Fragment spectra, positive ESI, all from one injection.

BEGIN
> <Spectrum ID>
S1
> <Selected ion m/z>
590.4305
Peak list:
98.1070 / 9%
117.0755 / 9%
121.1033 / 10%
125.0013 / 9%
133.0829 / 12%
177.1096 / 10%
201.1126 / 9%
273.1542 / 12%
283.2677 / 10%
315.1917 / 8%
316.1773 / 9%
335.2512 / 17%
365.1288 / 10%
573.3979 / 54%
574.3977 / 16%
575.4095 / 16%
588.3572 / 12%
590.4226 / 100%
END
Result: Ion formula C31H60NO9+; adduct and structure open. This scan alone may not settle the call. RT 6.4 min.

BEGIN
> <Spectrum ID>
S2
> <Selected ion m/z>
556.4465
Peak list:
115.1088 / 18%
116.1108 / 9%
117.0904 / 25% "C6H13O2+"
173.1529 / 99% "C10H21O2+"
174.1558 / 12%
175.1340 / 9%
189.1063 / 13%
231.1930 / 49% "C13H27O3+"
255.2279 / 9% "C16H31O2+"
289.2384 / 15%
347.2784 / 9%
371.2383 / 13%
397.2159 / 14%
415.2266 / 9%
539.4172 / 47% "C28H59O9+ (NH3 lost)"
540.4153 / 29%
541.3364 / 14%
556.4398 / 100% "precursor"
END
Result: Best ion formula, uncertain: C28H62NO9+. This scan alone may not settle the call. Estimated probability 0.62. RT 6.4 min.
Chance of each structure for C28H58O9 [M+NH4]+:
Octaethylene glycol monododecyl ether, CCCCCCCCCCCCOCCOCCOCCOCCOCCOCCOCCOCCO, p=0.26
something else, p=0.74

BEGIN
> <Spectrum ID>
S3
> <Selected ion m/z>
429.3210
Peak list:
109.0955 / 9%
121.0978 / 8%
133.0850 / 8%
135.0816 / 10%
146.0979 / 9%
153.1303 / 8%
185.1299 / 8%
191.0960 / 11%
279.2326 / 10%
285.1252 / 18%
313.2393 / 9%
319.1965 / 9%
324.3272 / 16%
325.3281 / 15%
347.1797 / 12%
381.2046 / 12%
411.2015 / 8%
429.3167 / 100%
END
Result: Best ion formula, uncertain: C22H46NaO6+. This ion alone may not settle the call. RT 6.5 min.

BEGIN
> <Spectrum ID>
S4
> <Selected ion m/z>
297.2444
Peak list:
95.0842 / 8% "C7H11+"
105.0674 / 6%
121.1009 / 11% "C9H13+ (C9H20O3 lost)"
135.1154 / 7% "C10H15+ (C8H18O3 lost)"
141.1252 / 17% "C9H17O+ (C9H16O2 lost)"
149.1309 / 7% "C11H17+ (C7H16O3 lost)"
169.1568 / 30% "C11H21O+ (C7H12O2 lost)"
170.1593 / 8%
183.1363 / 100% "C11H19O2+ (C7H14O lost)"
184.1404 / 12%
185.1406 / 5%
233.2231 / 9% "C17H29+ (CH2O2 + H2O lost)"
239.2356 / 6% "C16H31O+ (C2H2O2 lost)"
251.2344 / 83% "C17H31O+ (CH2O2 lost)"
252.2374 / 20%
253.2428 / 7%
257.2456 / 11%
279.2297 / 16% "C18H31O2+ (H2O lost)"
END
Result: C18H33O3+; most likely C18H32O3 as [M+H]+. No structure assigned. Estimated probability 0.71. RT 6.4 min.

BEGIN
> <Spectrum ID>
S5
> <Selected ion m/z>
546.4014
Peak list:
133.0849 / 34%
163.1446 / 11%
165.0856 / 11%
175.1140 / 11%
188.1064 / 11% "C12H14NO+"
209.1185 / 10%
230.1539 / 11% "C15H20NO+"
245.1362 / 17% "C12H21O5+"
247.2013 / 14%
281.2380 / 17%
291.2314 / 13% "C19H31O2+"
333.1816 / 12%
403.2285 / 12% "C20H35O8+ (C9H21N lost)"
404.2364 / 13%
468.3978 / 12% "C28H54NO4+ (CH2O4 lost)"
529.3697 / 55% "C29H53O8+ (NH3 lost)"
530.3826 / 16%
546.3974 / 100% "precursor"
END
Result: Best ion formula, uncertain: C29H56NO8+. This scan alone may not settle the call. Estimated probability 0.76. RT 6.5 min.

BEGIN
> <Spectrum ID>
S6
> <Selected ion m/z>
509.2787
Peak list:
128.0584 / 4%
143.1095 / 4%
157.1020 / 5%
166.0883 / 4%
177.1121 / 5% "C8H17O4+"
195.1408 / 4%
227.1340 / 7%
236.1617 / 4%
380.2942 / 5%
388.8051 / 4%
409.3416 / 4%
421.2231 / 5%
429.3166 / 100% "C22H46NaO6+ (SO3 lost)"
430.3211 / 24%
431.3155 / 7%
455.3708 / 5%
506.3009 / 5%
507.3262 / 71%
END
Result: C22H46NaO9S+; most likely C22H46O9S as [M+Na]+. No structure assigned. This scan alone may not settle the call. Estimated probability 0.73. RT 6.5 min.
Chance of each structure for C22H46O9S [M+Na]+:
C12-alkyl-5-ethoxy-sulfate, CCCCCCCCCCCCOCCOCCOCCOCCOCCOS(=O)(=O)O, p=0.47
something else, p=0.53

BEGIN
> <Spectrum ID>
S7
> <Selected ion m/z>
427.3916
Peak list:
126.1019 / 3%
191.1072 / 3%
195.1049 / 3%
233.1589 / 3%
237.2110 / 3%
240.1468 / 3%
261.1790 / 3%
324.3254 / 100% "C21H42NO+ (C4H9NO2 lost)"
325.3271 / 28%
325.3665 / 3%
326.3319 / 6%
361.2049 / 3%
381.7925 / 3%
383.1806 / 3%
408.3504 / 3%
422.9807 / 3%
425.2541 / 3%
427.3892 / 16% "precursor"
END
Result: Tentatively carboxymethyl-dimethyl-[3-(octadecanoylamino)propyl]azanium, CCCCCCCCCCCCCCCCCC(=O)NCCC[N+](C)(C)CC(=O)[O-] or a related isomer (C25H50N2O3, [M+H]+). Estimated probability 0.56. RT 6.4 min.
Chance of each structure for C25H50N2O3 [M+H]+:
carboxymethyl-dimethyl-[3-(octadecanoylamino)propyl]azanium, CCCCCCCCCCCCCCCCCC(=O)NCCC[N+](C)(C)CC(=O)[O-], p=0.56
something else, p=0.44

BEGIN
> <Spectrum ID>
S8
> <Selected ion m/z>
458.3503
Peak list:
92.0553 / 5%
118.0753 / 5%
121.0644 / 10% "C8H9O+"
127.1455 / 5% "C9H19+"
133.0846 / 8%
165.0925 / 13%
177.1183 / 8%
209.1152 / 5% "C12H17O3+"
227.1210 / 5%
291.2341 / 10%
315.1790 / 100% "C16H27O6+ (C9H21N lost)"
316.1819 / 27%
318.1848 / 5%
335.2474 / 12%
385.3120 / 5%
441.3181 / 87% "C25H45O6+ (NH3 lost)"
442.3216 / 20%
443.3256 / 8%
END
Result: Tentatively CCCCCCC(C)(C)c1ccc(OCCOCCOCCOCCOCCO)cc1 or a related isomer (C25H44O6, [M+NH4]+). Likely class: Benzene and substituted derivatives. Estimated probability 0.50. RT 6.5 min.
Chance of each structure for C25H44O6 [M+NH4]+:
CCCCCCC(C)(C)c1ccc(OCCOCCOCCOCCOCCO)cc1, p=0.42
CCCCCCCCCc1ccc(OCCOCCOCCOCCOCCO)cc1, p=0.06
CCCCCC(C)(CC)c1ccc(OCCOCCOCCOCCOCCO)cc1, p=0.04
something else, p=0.48

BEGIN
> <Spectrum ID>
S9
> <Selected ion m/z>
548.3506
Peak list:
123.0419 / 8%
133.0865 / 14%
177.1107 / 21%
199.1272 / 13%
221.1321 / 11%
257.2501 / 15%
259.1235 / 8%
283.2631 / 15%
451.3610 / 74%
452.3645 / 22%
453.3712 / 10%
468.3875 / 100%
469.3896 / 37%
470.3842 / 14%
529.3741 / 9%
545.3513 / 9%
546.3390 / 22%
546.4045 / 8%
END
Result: Best ion formula, uncertain: C24H54NO10S+. This scan alone may not settle the call. RT 6.5 min.

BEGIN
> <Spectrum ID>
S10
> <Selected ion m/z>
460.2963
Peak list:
102.9507 / 9%
121.0651 / 8% "C8H9O+"
131.0689 / 8% "C6H11O3+"
143.0025 / 8%
145.0856 / 8% "C7H13O3+"
145.1144 / 8%
165.0932 / 8% "C7H17O2S+"
175.1326 / 10% "C9H19O3+"
177.1159 / 9%
195.1217 / 12% "C8H19O5+"
227.1628 / 8% "C13H23O3+"
315.1738 / 13%
363.3099 / 100% "C20H43O5+ (H3NO3S lost)"
364.3121 / 28%
380.3301 / 10%
429.2064 / 9%
442.3283 / 13%
457.3378 / 9%
END
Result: C20H46NO8S+; most likely C20H42O8S as [M+NH4]+. No structure assigned. This scan alone may not settle the call. Estimated probability 0.71. RT 6.4 min.
Chance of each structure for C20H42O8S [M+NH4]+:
CCCCCCCCCCCCOCCOCCOCCOCCOS(=O)(=O)O, p=0.39
something else, p=0.61

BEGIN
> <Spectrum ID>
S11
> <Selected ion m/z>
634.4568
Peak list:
133.0823 / 20%
177.1075 / 7%
206.7768 / 7%
221.1360 / 8% "C10H21O5+"
247.2004 / 8%
255.2271 / 7%
265.1652 / 7%
269.2423 / 11%
282.2507 / 8%
283.2619 / 17% "C18H35O2+"
303.7033 / 7%
317.2439 / 9% "C21H33O2+"
320.8788 / 7%
337.1014 / 8%
617.4247 / 24% "C33H61O10+ (NH3 lost)"
618.4236 / 16% "C32H60NO10+ (CH4 lost)"
619.4294 / 8%
634.4487 / 100% "precursor"
END
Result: Best ion formula, uncertain: C33H64NO10+. This scan alone may not settle the call. Estimated probability 0.83. RT 6.4 min.

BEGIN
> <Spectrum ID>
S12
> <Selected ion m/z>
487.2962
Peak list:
95.0474 / 7% "C6H7O+"
107.0494 / 7% "C7H7O+"
117.0691 / 11% "C9H9+"
127.1488 / 7% "C9H19+"
133.0860 / 14% "C6H13O3+"
165.0896 / 10% "C10H13O2+"
194.9437 / 7%
239.1454 / 30%
241.1743 / 7%
265.0131 / 7%
279.1994 / 7% "C14H31O3S+"
315.1743 / 8%
319.2817 / 11% "C18H39O4+ (C4H8O5S lost)"
407.3347 / 100% "C22H47O6+ (SO3 lost)"
408.3386 / 31%
467.3368 / 9%
485.2763 / 8%
485.3437 / 16%
END
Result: Tentatively C12-alkyl-5-ethoxy-sulfate, CCCCCCCCCCCCOCCOCCOCCOCCOCCOS(=O)(=O)O or a related isomer (C22H46O9S, [M+H]+). Likely class: Organic sulfuric acids and derivatives. This scan alone may not settle the call. Estimated probability 0.67. RT 6.5 min.
Chance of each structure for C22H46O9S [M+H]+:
C12-alkyl-5-ethoxy-sulfate, CCCCCCCCCCCCOCCOCCOCCOCCOCCOS(=O)(=O)O, p=0.67
something else, p=0.33

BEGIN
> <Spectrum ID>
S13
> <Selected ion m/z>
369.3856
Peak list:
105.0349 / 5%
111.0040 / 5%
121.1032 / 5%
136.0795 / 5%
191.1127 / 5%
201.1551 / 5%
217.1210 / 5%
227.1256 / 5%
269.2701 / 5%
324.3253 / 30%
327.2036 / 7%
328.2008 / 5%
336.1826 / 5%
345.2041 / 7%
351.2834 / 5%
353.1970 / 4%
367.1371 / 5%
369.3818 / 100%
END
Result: Ion formula C23H49N2O+; adduct and structure open. This scan alone may not settle the call. RT 6.4 min.

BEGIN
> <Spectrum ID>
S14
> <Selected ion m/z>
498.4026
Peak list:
133.0864 / 14% "C6H13O3+"
135.0849 / 4%
161.1196 / 4%
177.1104 / 19% "C8H17O4+"
199.2050 / 10% "C13H27O+"
221.1373 / 8% "C10H21O5+"
243.2312 / 30% "C15H31O2+"
265.1674 / 5%
283.1718 / 4%
287.2553 / 10%
327.2002 / 30% "C14H31O8+ (C11H25N lost)"
328.2026 / 3%
349.2880 / 5%
419.2030 / 4%
481.3724 / 100% "C25H53O8+ (NH3 lost)"
482.3761 / 30%
483.3764 / 6%
498.3992 / 69% "precursor"
END
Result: C25H56NO8+; most likely C25H52O8 as [M+NH4]+. No structure assigned. Estimated probability 0.87. RT 6.3 min.
Chance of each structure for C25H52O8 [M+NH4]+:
CCCCCCCCCCCOCCOCCOCCOCCOCCOCCOCCO, p=0.50
something else, p=0.50

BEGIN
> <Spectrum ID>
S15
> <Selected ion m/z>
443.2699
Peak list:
107.0701 / 8% "C4H11O3+"
124.9926 / 8%
133.0856 / 15% "C6H13O3+"
177.1118 / 19% "C8H17O4+"
177.1567 / 9%
188.9095 / 7%
195.1202 / 33%
202.1632 / 10%
244.0454 / 9%
257.2460 / 17% "C16H33O2+ (C4H10O6S lost)"
258.2508 / 8%
285.2453 / 8%
291.2299 / 8% "C19H31O2+ (CH12O6S lost)"
295.7461 / 8%
363.3090 / 100% "C20H43O5+ (SO3 lost)"
364.3130 / 25%
365.3054 / 18%
440.3792 / 8%
END
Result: Best ion formula, uncertain: C20H43O8S+. Estimated probability 0.58. RT 6.4 min.
Chance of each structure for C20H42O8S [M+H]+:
CCCCCCCCCCCCOCCOCCOCCOCCOS(=O)(=O)O, p=0.38
something else, p=0.62

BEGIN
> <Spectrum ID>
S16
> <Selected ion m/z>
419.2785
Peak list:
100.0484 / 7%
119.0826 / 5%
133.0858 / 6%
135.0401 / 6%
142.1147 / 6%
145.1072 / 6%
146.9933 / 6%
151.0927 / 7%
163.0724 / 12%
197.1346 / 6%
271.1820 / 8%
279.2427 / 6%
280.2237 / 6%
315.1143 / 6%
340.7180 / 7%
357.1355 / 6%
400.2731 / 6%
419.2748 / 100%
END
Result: Best ion formula, uncertain: C23H40NaO5+. This ion alone may not settle the call. RT 6.5 min.

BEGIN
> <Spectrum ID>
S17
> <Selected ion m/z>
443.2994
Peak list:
133.0866 / 21% "C6H13O3+"
144.0817 / 6%
149.1004 / 6%
175.0749 / 7% "C11H11O2+"
177.1064 / 13%
195.1219 / 37% "C8H19O5+"
209.1223 / 6%
229.0787 / 7%
245.2301 / 7%
253.2177 / 6% "C16H29O2+ (C6H15NaO5 lost)"
257.2643 / 8%
363.3090 / 91% "C20H43O5+ (C2HNaO2 lost)"
364.3115 / 12%
406.3063 / 7%
409.3336 / 7%
411.2949 / 6%
441.2849 / 11%
443.2968 / 100% "precursor"
END
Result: C22H44NaO7+; most likely C22H44O7 as [M+Na]+. No structure assigned. This ion alone may not settle the call. Estimated probability 0.88. RT 6.3 min.

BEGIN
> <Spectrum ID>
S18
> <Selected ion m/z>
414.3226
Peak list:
113.9643 / 5%
119.0391 / 4%
121.0623 / 7% "C8H9O+"
132.0898 / 5%
147.0834 / 5%
149.0978 / 4%
149.1390 / 5%
165.0873 / 12%
177.1087 / 9%
231.2078 / 5%
251.1935 / 4%
271.1516 / 100% "C14H23O5+ (C9H21N lost)"
272.1547 / 17%
287.1417 / 4%
291.2282 / 8%
397.2892 / 10% "C23H41O5+ (NH3 lost)"
398.3034 / 5%
414.3282 / 4%
END
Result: Best ion formula, uncertain: C23H44NO5+. This scan alone may not settle the call. Estimated probability 0.77. RT 6.5 min.

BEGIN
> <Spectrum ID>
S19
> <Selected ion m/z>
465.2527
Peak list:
121.0674 / 7% "C5H13OS+"
133.0869 / 10% "C6H13O3+"
147.1092 / 6%
155.1051 / 5%
173.1520 / 6% "C10H21O2+"
239.1474 / 6%
363.3036 / 7%
383.4030 / 6%
385.2075 / 7%
385.2915 / 100% "C20H42NaO5+ (SO3 lost)"
386.2924 / 24%
387.2960 / 11%
411.2830 / 6%
419.1744 / 8%
437.1767 / 6%
451.3613 / 6%
458.3620 / 9%
463.3129 / 6%
END
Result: Tentatively CCCCCCCCCCCCOCCOCCOCCOCCOS(=O)(=O)O or a related isomer (C20H42O8S, [M+Na]+). This scan alone may not settle the call. Estimated probability 0.57. RT 6.4 min.
Chance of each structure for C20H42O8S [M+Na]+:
CCCCCCCCCCCCOCCOCCOCCOCCOS(=O)(=O)O, p=0.57
something else, p=0.43

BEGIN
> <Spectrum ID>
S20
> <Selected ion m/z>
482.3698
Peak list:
133.0840 / 7% "C6H13O3+"
147.1019 / 6% "C7H15O3+"
163.1017 / 6%
175.1064 / 7%
177.1113 / 6% "C8H17O4+"
203.1112 / 6%
203.1878 / 6%
219.1266 / 6%
225.1388 / 6%
226.9472 / 6%
227.2008 / 100% "C14H27O2+"
228.2013 / 17%
272.7462 / 7%
359.2818 / 8%
444.3180 / 6%
465.3401 / 31% "C24H49O8+ (NH3 lost)"
466.3461 / 15%
482.3643 / 7% "precursor"
END
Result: Tentatively CCCCCCCCCCCC(=O)OCCOCCOCCOCCOCCOCCO or a related isomer (C24H48O8, [M+NH4]+). Likely class: Fatty Acyls. This scan alone may not settle the call. Estimated probability 0.69. RT 6.3 min.
Chance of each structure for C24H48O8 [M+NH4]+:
CCCCCCCCCCCC(=O)OCCOCCOCCOCCOCCOCCO, p=0.69
something else, p=0.31

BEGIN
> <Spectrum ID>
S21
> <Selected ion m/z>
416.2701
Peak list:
133.0833 / 5% "C6H13O3+"
151.0956 / 32% "C6H15O4+"
166.1270 / 6%
194.1536 / 5% "C12H20NO+"
213.2239 / 10%
227.2108 / 6%
257.2440 / 7% "C16H33O2+ (C2H9NO5S lost)"
265.1738 / 7%
271.2318 / 6%
319.2847 / 100% "C18H39O4+ (H3NO3S lost)"
320.2868 / 35%
321.2837 / 5%
329.1660 / 6%
336.3154 / 13%
363.2560 / 5%
367.1809 / 5%
414.1383 / 5%
414.3083 / 5%
END
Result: Tentatively 2-[2-(2-dodecoxyethoxy)ethoxy]ethyl hydrogen sulfate, CCCCCCCCCCCCOCCOCCOCCOS(=O)(=O)O or a related isomer (C18H38O7S, [M+NH4]+). Estimated probability 0.59. RT 6.3 min.
Chance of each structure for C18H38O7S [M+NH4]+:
2-[2-(2-dodecoxyethoxy)ethoxy]ethyl hydrogen sulfate, CCCCCCCCCCCCOCCOCCOCCOS(=O)(=O)O, p=0.59
something else, p=0.41

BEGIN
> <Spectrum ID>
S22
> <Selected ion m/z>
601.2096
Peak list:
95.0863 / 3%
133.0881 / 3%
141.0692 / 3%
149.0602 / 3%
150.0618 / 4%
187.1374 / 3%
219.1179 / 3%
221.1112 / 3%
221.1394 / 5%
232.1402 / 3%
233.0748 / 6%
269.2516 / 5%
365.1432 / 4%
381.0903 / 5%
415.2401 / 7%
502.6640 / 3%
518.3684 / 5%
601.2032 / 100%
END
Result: Best ion formula, uncertain: C32H34NaO10+. This ion alone may not settle the call. RT 6.5 min.

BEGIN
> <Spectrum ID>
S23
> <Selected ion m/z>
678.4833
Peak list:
93.0710 / 12% "C7H9+"
133.0834 / 13% "C6H13O3+"
177.1137 / 18%
255.2270 / 10%
283.2668 / 10%
305.1652 / 10%
337.0993 / 12%
346.1929 / 9%
347.1887 / 10%
349.1717 / 12%
365.1365 / 19%
366.1276 / 13%
375.1973 / 14% "C18H31O8+"
477.5416 / 9%
661.4500 / 36% "C35H65O11+ (NH3 lost)"
662.4564 / 19%
675.4305 / 10%
678.4767 / 100% "precursor"
END
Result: Best ion formula, uncertain: C35H68NO11+. This scan alone may not settle the call. Estimated probability 0.72. RT 6.4 min.

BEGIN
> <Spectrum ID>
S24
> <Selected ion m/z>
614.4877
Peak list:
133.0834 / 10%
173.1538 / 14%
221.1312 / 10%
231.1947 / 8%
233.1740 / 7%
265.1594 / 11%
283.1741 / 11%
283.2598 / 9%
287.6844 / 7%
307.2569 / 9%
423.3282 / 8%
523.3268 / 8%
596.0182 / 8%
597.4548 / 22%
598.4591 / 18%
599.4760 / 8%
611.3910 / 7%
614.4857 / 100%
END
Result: Best ion formula, uncertain: C31H68NO10+. This scan alone may not settle the call. RT 6.6 min.

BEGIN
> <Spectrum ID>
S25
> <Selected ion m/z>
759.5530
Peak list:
117.0894 / 23% "C6H13O2+"
133.0849 / 100% "C6H13O3+"
161.1164 / 29% "C8H17O3+"
175.0938 / 23% "C8H15O4+"
177.1113 / 76% "C8H17O4+"
213.2188 / 22% "C14H29O+"
219.1218 / 23% "C10H19O5+"
221.1371 / 55% "C10H21O5+"
257.2455 / 56% "C16H33O2+"
265.1675 / 37%
283.2625 / 64% "C18H35O2+"
301.2728 / 62% "C18H37O3+"
302.2748 / 26%
309.1900 / 32% "C14H29O7+"
353.2127 / 27%
441.2710 / 23% "C20H41O10+"
529.3172 / 21% "C24H49O12+"
591.3574 / 27% "C26H55O14+ (C12H24 lost)"
END
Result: Best ion formula, uncertain: C38H79O14+. This scan alone may not settle the call. Estimated probability 0.71. RT 6.6 min.
Chance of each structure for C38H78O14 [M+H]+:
CCCCCCCCCCCCOCCOCCOCCOCCOCCOCCOCCOCCOCCOCCOCCOCCOCCO, p=0.24
something else, p=0.76

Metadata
Organism: Homo sapiens
Acquired on: maXis
Preparation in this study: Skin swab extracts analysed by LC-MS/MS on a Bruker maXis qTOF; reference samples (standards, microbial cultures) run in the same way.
Material: skin swab
Title: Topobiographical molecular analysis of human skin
